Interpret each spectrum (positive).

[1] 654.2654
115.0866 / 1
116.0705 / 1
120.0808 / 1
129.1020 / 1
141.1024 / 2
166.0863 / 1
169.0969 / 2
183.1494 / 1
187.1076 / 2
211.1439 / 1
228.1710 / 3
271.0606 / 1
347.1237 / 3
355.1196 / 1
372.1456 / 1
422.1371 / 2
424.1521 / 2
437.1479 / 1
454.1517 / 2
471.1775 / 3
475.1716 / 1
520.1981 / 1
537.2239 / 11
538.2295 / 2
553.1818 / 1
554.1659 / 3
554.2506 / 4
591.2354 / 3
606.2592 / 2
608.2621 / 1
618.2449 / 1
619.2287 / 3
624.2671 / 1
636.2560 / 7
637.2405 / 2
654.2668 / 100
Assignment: Neutral losses: NH3 to 637.2405, H2O to 636.2560, H2O + NH3 to 619.2287, 2 H2O to 618.2449. Small ions: 169.0969 C8H13N2O2+, 166.0863 C9H12NO2+, 141.1024 C7H13N2O+, 129.1020 C6H13N2O+, 120.0808 C8H10N+, 116.0705 C5H10NO2+, 115.0866 C5H11N2O+. Ranked ion formulas (unconfirmed): C34H36N7O7+ (score 0.13, explains 100%); C34H44N3O6S2+ (score 0.09, explains 100%). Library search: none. Retention time: 2.5 min.

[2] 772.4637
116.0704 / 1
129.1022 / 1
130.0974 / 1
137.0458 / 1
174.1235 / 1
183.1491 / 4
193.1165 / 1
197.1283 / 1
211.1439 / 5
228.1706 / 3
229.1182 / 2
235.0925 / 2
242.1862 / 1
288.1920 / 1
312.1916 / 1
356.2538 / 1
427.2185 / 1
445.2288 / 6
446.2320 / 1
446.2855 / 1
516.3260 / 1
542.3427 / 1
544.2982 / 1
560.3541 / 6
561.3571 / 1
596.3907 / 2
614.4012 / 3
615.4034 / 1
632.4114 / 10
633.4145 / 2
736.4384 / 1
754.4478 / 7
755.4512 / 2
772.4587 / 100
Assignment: Small ions: 174.1235 C7H16N3O2+, 130.0974 C5H12N3O+, 129.1022 C6H13N2O+, 116.0704 C5H10NO2+. No formula scored well. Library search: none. Retention time: 2.6 min.

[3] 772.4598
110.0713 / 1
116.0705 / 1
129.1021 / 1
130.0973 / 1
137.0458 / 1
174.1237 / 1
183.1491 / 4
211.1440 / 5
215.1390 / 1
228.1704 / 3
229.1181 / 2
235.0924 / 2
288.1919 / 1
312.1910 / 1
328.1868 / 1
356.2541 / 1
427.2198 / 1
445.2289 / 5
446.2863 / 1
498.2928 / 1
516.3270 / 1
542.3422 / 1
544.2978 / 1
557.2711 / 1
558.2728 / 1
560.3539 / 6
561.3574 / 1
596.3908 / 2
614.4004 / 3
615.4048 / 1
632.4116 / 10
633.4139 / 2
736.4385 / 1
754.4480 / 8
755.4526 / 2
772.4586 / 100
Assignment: Neutral losses: H2O to 754.4480. Small ions: 174.1237 C7H16N3O2+, 137.0458 C5H5N4O+, 130.0973 C5H12N3O+, 129.1021 C6H13N2O+, 116.0705 C5H10NO2+, 110.0713 C5H8N3+. No formula scored well. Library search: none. Retention time: 2.6 min.

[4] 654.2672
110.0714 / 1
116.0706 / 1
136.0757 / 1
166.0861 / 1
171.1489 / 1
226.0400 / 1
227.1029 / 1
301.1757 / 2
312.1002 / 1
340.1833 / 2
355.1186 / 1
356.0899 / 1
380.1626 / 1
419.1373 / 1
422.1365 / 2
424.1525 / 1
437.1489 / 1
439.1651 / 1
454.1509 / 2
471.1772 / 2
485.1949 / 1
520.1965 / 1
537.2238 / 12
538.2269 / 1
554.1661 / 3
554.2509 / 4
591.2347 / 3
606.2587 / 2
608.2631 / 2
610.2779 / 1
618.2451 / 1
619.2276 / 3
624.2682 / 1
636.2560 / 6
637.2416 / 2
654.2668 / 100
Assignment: Neutral losses: NH3 to 637.2416, H2O to 636.2560, 2 H2O to 618.2451, CH2O2 to 608.2631. Small ions: 171.1489 C9H19N2O+, 136.0757 C8H10NO+, 116.0706 C5H10NO2+, 110.0714 C5H8N3+. Ranked ion formulas (unconfirmed): C34H36N7O7+ (score 0.31, explains 97%). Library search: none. Retention time: 2.6 min.

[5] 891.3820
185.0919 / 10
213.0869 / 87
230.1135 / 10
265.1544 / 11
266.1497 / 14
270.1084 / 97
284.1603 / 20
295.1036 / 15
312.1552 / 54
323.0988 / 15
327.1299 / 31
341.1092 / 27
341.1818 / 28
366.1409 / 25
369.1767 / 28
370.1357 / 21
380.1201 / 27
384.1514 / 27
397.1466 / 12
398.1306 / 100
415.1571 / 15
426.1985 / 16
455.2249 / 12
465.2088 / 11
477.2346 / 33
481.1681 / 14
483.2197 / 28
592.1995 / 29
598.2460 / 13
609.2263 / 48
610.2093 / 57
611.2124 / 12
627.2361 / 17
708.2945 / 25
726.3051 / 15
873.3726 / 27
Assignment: Neutral losses: H2O to 873.3726. No formula scored well. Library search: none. Retention time: 2.8 min.

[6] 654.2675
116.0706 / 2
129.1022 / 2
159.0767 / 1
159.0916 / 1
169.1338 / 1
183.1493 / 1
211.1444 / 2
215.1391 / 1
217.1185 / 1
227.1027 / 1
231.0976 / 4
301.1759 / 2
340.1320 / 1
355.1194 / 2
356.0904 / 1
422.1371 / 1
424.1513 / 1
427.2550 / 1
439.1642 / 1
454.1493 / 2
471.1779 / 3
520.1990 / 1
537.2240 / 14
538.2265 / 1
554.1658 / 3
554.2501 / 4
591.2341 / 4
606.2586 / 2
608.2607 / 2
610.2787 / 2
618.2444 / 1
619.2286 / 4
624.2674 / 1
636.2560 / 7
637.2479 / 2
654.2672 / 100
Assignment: Neutral losses: H2O to 636.2560, CO2 to 610.2787, CH2O2 to 608.2607. Small ions: 169.1338 C9H17N2O+, 159.0916 C10H11N2+, 159.0767 C6H11N2O3+, 129.1022 C6H13N2O+, 116.0706 C5H10NO2+. No formula scored well. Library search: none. Retention time: 2.8 min.

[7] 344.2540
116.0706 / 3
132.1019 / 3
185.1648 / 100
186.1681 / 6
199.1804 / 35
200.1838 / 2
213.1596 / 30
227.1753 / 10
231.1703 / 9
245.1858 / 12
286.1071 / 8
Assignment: Tentatively Ile-Val-Leu, CCC(C)C(N)C(=O)NC(C(=O)NC(CC(C)C)C(=O)O)C(C)C or a related isomer (C17H33N3O4, [M+H]+). Retention time: 2.8 min.
Peak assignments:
- 185.1648: C10H21N2O+
- 199.1804: C11H23N2O+
- 213.1596: C11H21N2O2+
- 227.1753: C12H23N2O2+
- 231.1703: C11H23N2O3+
- 245.1858: C12H25N2O3+ loss of C5H9NO

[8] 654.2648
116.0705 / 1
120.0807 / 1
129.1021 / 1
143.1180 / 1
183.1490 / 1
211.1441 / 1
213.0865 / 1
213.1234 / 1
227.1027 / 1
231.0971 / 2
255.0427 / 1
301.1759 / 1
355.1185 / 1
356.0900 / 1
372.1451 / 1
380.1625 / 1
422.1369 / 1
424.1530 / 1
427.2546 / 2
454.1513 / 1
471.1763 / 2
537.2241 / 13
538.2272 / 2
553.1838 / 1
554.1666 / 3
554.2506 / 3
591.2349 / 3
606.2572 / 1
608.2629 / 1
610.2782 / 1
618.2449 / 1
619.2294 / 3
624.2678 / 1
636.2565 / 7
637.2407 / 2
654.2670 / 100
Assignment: Neutral losses: 2 H2O to 618.2449. Ranked ion formulas (unconfirmed): C32H38F2N7O4S+ (score 0.90, explains 100%). The first would be C32H37F2N7O4S as [M+H]+. Under C32H38F2N7O4S+: main product ions: 637.2407 C32H35F2N6O4S+, 636.2565 C32H36F2N7O3S+, 619.2294 C32H33F2N6O3S+, 618.2449 C32H34F2N7O2S+, 610.2782 C31H38F2N7O2S+, 608.2629 C31H36F2N7O2S+, 591.2349 C31H33F2N6O2S+, 554.1666 C27H26F2N5O4S+, 183.1490 C10H19N2O+, 143.1180 C7H15N2O+, 129.1021 C6H13N2O+, 120.0807 C8H10N+, 116.0705 C5H10NO2+. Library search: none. Retention time: 2.8 min.

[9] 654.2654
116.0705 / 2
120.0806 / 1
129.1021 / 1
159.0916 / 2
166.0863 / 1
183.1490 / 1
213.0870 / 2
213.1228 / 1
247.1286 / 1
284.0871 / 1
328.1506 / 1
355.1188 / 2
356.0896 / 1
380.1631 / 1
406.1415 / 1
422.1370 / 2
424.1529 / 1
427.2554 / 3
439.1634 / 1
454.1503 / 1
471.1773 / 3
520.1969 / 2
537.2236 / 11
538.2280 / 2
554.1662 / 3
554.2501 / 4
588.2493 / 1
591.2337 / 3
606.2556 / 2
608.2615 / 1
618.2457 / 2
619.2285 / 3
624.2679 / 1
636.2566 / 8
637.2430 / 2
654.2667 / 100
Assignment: Neutral losses: H2O + NH3 to 619.2285, 2 H2O to 618.2457. Ranked ion formulas (unconfirmed): C33H40N3O11+ (score 0.75, explains 91%). The first would be C33H39N3O11 as [M+H]+. Under C33H40N3O11+: peaks explained: 636.2566 C33H38N3O10+, 619.2285 C33H35N2O10+, 618.2457 C33H36N3O9+, 608.2615 C32H38N3O9+, 591.2337 C32H35N2O9+, 554.2501 C29H36N3O8+, 554.1662 C28H28NO11+, 537.2236 C29H33N2O8+, 520.1969 C29H30NO8+, 471.1773 C24H27N2O8+, 454.1503 C24H24NO8+, 380.1631 C26H22NO2+, 328.1506 C14H22N3O6+, 284.0871 C11H14N3O6+, 247.1286 C10H19N2O5+, 213.1228 C10H17N2O3+, 213.0870 C9H13N2O4+, 183.1490 C10H19N2O+, 166.0863 C9H12NO2+, 159.0916 C10H11N2+, 129.1021 C6H13N2O+, 120.0806 C8H10N+, 116.0705 C5H10NO2+. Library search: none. Retention time: 2.9 min.

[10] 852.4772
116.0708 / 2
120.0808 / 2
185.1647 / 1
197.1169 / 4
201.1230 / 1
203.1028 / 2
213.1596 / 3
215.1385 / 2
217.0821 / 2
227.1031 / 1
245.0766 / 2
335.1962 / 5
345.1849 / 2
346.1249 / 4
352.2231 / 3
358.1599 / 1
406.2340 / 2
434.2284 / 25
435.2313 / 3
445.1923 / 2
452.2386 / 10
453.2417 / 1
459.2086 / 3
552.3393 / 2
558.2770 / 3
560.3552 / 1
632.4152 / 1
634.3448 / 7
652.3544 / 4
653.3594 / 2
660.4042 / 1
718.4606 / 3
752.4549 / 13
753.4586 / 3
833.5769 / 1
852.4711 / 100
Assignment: Small ions: 120.0808 C8H10N+, 116.0708 C5H10NO2+. No formula scored well. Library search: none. Retention time: 3.0 min.

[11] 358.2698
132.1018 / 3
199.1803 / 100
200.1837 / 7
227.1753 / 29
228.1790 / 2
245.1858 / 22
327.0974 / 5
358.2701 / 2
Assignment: C18H36N3O4+; most likely C18H35N3O4 as [M+H]+. No structure assigned. Retention time: 3.0 min.
Possible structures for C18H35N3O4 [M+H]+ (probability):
- Leu-leu-leu, CC(C)CC(N)C(=O)NC(CC(C)C)C(=O)NC(CC(C)C)C(=O)O, p=0.17
- Ile-Ile-Ile, CCC(C)C(N)C(=O)NC(C(=O)NC(C(=O)O)C(C)CC)C(C)CC, p=0.03
- not listed, p=0.80
Peak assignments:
- 199.1803: C11H23N2O+
- 227.1753: C12H23N2O2+
- 245.1858: C12H25N2O3+
- 358.2701: C18H36N3O4+ precursor

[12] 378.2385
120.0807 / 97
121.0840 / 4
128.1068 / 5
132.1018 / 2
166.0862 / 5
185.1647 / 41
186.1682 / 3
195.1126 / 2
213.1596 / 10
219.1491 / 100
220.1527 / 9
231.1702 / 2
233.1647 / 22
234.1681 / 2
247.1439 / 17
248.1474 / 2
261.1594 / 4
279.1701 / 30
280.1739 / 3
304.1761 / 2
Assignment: Tentatively Phe-Leu-Val, CC(C)CC(NC(=O)C(N)Cc1ccccc1)C(=O)NC(C(=O)O)C(C)C or a related isomer (C20H31N3O4, [M+H]+). Retention time: 3.1 min.
Peak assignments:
- 120.0807: C8H10N+
- 128.1068: C7H14NO+
- 166.0862: C9H12NO2+
- 185.1647: C10H21N2O+
- 213.1596: C11H21N2O2+
- 219.1491: C13H19N2O+
- 233.1647: C14H21N2O+
- 247.1439: C14H19N2O2+
- 279.1701: C15H23N2O3+ loss of C5H9NO

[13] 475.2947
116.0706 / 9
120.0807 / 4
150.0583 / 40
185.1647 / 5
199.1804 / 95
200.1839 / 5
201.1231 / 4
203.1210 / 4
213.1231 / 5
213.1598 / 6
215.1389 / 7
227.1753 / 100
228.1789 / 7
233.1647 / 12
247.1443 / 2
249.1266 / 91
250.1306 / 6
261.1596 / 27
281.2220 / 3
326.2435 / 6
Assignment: Small ions: 116.0706 C5H10NO2+. Ranked ion formulas (unconfirmed): C22H43N4O5S+ (score 0.37, explains 94%). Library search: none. Retention time: 3.1 min.

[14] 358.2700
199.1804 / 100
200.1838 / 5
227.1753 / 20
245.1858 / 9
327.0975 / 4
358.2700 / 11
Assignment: C18H36N3O4+; most likely C18H35N3O4 as [M+H]+. No structure assigned. Retention time: 3.2 min.
Possible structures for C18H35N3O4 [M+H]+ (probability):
- Leu-leu-leu, CC(C)CC(N)C(=O)NC(CC(C)C)C(=O)NC(CC(C)C)C(=O)O, p=0.17
- Ile-Ile-Ile, CCC(C)C(N)C(=O)NC(C(=O)NC(C(=O)O)C(C)CC)C(C)CC, p=0.03
- not listed, p=0.80
Peak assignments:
- 199.1804: C11H23N2O+
- 227.1753: C12H23N2O2+
- 245.1858: C12H25N2O3+
- 358.2700: C18H36N3O4+ precursor

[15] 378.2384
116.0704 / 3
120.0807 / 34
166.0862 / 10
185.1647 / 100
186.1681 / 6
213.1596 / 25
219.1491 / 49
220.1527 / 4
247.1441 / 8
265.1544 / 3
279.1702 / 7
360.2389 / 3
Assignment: Tentatively Ile-Val-Phe, CCC(C)C(N)C(=O)NC(C(=O)NC(Cc1ccccc1)C(=O)O)C(C)C or a related isomer (C20H31N3O4, [M+H]+). Retention time: 3.2 min.
Possible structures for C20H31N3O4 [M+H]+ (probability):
- Ile-Val-Phe, CCC(C)C(N)C(=O)NC(C(=O)NC(Cc1ccccc1)C(=O)O)C(C)C, p=0.12
- Leu-Val-Phe, CC(C)CC(N)C(=O)NC(C(=O)NC(Cc1ccccc1)C(=O)O)C(C)C, p=0.10
- Val-Leu-Phe, CC(C)CC(NC(=O)C(N)C(C)C)C(=O)NC(Cc1ccccc1)C(=O)O, p=0.07
- Val-Ile-Phe, CCC(C)C(NC(=O)C(N)C(C)C)C(=O)NC(Cc1ccccc1)C(=O)O, p=0.06
- not listed, p=0.65
Peak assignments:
- 120.0807: C8H10N+
- 166.0862: C9H12NO2+
- 185.1647: C10H21N2O+
- 213.1596: C11H21N2O2+
- 219.1491: C13H19N2O+
- 247.1441: C14H19N2O2+
- 279.1702: C15H23N2O3+ loss of C5H9NO

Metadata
Species: Streptomyces sp.
MS platform: Q Exactive
Preparation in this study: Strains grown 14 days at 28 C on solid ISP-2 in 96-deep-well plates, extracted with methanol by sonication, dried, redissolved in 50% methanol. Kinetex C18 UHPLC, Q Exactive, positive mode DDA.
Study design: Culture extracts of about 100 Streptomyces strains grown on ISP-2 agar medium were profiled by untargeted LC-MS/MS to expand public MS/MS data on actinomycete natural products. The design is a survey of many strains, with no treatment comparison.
Medium: ISP-2 agar
Extract: methanol
Time: 14 days
Material: culture extract
Method: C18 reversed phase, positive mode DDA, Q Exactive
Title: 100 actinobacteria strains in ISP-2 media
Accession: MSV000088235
